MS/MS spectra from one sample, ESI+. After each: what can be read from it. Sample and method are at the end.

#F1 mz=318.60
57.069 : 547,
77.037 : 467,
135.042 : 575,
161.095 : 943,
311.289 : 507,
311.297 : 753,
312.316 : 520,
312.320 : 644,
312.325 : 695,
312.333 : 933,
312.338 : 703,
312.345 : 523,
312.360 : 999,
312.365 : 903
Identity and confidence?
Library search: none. No formula scored well. Small ions: 57.069 C4H9+. It comes off at 28.0 min.

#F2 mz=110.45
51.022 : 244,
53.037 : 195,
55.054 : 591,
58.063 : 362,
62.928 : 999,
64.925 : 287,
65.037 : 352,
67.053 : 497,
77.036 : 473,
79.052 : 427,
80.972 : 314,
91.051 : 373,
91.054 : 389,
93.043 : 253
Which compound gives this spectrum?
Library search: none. No formula scored well. It comes off at 28.0 min.

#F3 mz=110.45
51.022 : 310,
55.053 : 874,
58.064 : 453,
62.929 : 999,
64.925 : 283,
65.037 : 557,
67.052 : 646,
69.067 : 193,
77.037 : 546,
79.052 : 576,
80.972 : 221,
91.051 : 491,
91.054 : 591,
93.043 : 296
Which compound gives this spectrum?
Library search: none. No formula scored well. It comes off at 28.0 min.

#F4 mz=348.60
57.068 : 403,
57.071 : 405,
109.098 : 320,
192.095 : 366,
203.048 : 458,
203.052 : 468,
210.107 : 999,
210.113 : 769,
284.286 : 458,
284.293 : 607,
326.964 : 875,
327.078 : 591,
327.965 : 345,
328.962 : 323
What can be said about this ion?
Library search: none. No formula scored well. It comes off at 28.0 min.

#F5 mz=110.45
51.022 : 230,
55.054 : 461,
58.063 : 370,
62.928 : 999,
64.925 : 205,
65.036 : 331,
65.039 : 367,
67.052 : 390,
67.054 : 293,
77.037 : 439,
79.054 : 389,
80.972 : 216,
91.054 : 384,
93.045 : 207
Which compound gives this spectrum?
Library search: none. No formula scored well. It comes off at 28.0 min.

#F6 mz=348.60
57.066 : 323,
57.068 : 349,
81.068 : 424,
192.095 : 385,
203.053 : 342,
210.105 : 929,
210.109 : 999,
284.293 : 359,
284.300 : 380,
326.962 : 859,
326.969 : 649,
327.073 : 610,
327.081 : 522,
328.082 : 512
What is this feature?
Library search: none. No formula scored well. It comes off at 28.0 min.

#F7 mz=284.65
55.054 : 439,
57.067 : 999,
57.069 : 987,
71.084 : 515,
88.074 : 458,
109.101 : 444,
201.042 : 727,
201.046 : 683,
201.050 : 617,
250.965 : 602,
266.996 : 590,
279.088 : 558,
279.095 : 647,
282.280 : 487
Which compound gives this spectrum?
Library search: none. No formula scored well. Small ions: 57.069 C4H9+. It comes off at 28.0 min.

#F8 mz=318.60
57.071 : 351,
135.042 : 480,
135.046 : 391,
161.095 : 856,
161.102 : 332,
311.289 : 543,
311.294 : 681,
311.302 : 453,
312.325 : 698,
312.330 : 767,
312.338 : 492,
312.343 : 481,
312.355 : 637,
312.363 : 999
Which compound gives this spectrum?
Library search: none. No formula scored well. It comes off at 28.0 min.

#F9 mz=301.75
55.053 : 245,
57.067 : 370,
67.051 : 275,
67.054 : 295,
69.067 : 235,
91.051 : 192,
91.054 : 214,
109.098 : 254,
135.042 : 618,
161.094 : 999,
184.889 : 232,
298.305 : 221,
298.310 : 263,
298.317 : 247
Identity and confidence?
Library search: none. No formula scored well. Small ions: 91.054 C7H7+, 67.054 C5H7+. It comes off at 28.0 min.

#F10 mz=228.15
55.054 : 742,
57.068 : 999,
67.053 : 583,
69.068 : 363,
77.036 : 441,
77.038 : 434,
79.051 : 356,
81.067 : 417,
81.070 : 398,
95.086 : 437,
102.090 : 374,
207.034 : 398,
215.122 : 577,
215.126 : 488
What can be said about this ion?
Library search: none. No formula scored well. Small ions: 95.086 C7H11+, 81.070 C6H9+, 77.038 C6H5+. It comes off at 28.0 min.

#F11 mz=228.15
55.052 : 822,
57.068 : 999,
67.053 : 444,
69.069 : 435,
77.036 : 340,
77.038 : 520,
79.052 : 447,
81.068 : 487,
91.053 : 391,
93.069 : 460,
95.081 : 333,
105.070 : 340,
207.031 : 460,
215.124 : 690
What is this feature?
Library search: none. No formula scored well. Small ions: 105.070 C8H9+, 77.038 C6H5+. It comes off at 28.0 min.

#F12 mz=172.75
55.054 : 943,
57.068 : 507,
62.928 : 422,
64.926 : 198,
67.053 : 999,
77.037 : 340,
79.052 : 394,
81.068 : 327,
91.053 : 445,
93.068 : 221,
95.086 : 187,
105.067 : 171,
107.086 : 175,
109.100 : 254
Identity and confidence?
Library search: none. No formula scored well. It comes off at 28.0 min.

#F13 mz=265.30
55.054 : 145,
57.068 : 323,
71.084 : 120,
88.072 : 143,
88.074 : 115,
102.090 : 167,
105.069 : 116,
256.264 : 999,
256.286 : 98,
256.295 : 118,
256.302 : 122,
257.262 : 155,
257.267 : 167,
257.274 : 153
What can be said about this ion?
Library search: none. No formula scored well. It comes off at 28.0 min.

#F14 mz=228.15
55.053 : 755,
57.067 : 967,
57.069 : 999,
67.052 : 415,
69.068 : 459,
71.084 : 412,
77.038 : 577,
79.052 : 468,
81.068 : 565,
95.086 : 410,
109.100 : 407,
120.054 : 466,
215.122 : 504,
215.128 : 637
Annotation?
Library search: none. No formula scored well. Small ions: 95.086 C7H11+, 77.038 C6H5+, 57.069 C4H9+. It comes off at 28.0 min.

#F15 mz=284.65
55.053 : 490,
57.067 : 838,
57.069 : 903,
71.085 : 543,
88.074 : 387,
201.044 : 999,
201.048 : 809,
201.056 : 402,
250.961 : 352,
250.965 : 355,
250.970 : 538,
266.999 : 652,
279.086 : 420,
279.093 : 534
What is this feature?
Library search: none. No formula scored well. Small ions: 57.069 C4H9+. It comes off at 28.0 min.

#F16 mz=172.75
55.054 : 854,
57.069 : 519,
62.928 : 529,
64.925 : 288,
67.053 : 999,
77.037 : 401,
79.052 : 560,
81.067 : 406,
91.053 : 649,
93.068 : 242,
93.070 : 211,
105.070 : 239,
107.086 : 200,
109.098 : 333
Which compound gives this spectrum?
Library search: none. No formula scored well. It comes off at 28.0 min.

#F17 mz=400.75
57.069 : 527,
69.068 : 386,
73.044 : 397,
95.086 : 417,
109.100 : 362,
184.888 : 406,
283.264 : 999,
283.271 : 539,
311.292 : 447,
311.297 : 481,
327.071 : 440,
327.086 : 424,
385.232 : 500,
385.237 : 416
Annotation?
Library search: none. No formula scored well. Small ions: 95.086 C7H11+, 57.069 C4H9+. It comes off at 28.0 min.

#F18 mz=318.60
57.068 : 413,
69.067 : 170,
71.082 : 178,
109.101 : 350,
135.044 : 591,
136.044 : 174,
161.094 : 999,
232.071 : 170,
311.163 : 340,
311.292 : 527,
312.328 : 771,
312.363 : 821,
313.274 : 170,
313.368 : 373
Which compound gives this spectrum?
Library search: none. No formula scored well. Small ions: 109.101 C8H13+. It comes off at 28.0 min.

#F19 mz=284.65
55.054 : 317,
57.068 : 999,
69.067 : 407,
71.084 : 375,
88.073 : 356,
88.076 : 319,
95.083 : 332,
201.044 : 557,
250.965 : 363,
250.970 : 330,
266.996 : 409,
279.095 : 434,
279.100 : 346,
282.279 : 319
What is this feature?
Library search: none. No formula scored well. It comes off at 28.0 min.

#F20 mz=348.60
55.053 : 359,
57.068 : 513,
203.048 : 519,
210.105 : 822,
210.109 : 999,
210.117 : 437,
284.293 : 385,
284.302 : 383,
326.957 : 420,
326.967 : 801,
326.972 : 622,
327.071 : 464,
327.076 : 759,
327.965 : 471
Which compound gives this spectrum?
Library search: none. No formula scored well. It comes off at 28.0 min.

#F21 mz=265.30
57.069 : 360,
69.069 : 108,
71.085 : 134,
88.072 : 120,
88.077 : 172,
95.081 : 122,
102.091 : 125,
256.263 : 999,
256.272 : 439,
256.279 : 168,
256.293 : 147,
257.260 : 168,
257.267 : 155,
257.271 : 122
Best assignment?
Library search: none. No formula scored well. It comes off at 28.0 min.

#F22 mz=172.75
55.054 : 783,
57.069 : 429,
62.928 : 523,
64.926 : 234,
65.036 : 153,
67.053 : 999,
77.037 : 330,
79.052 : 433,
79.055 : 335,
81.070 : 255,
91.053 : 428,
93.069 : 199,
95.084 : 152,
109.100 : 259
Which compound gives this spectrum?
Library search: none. No formula scored well. It comes off at 28.0 min.

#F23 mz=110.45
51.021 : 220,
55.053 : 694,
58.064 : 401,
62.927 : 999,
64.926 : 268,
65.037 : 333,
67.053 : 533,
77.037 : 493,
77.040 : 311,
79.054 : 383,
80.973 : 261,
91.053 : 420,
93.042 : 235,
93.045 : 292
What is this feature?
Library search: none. No formula scored well. It comes off at 28.1 min.

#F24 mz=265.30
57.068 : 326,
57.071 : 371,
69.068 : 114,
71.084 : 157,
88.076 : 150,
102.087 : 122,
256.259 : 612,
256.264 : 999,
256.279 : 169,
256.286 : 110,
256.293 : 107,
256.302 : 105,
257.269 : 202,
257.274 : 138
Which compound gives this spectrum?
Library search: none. No formula scored well. It comes off at 28.0 min.

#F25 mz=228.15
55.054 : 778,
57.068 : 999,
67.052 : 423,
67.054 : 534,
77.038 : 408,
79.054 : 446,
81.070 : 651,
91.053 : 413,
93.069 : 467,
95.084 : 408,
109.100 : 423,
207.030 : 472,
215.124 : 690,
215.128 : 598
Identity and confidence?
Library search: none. No formula scored well. Small ions: 81.070 C6H9+, 77.038 C6H5+, 67.054 C5H7+. It comes off at 28.0 min.

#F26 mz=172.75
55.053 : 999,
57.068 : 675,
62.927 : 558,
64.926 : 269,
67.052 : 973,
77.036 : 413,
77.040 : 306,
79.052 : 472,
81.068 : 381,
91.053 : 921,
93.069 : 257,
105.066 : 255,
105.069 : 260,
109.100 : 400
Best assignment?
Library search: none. No formula scored well. It comes off at 28.1 min.

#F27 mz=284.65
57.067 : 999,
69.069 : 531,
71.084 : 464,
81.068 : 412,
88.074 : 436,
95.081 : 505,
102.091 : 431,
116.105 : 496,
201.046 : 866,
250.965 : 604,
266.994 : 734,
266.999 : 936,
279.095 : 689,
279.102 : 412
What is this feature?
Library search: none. No formula scored well. It comes off at 28.0 min.

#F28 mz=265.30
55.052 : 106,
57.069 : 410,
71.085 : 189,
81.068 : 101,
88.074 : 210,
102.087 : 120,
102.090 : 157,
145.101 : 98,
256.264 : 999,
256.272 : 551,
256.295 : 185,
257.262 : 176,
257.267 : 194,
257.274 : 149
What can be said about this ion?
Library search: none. No formula scored well. It comes off at 28.0 min.

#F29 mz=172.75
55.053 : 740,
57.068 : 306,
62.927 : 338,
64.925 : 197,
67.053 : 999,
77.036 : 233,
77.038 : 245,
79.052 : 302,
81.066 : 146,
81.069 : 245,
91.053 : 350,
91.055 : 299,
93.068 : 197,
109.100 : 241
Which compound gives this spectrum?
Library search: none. No formula scored well. It comes off at 28.0 min.

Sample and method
Organism listed for the study: Water
Preparation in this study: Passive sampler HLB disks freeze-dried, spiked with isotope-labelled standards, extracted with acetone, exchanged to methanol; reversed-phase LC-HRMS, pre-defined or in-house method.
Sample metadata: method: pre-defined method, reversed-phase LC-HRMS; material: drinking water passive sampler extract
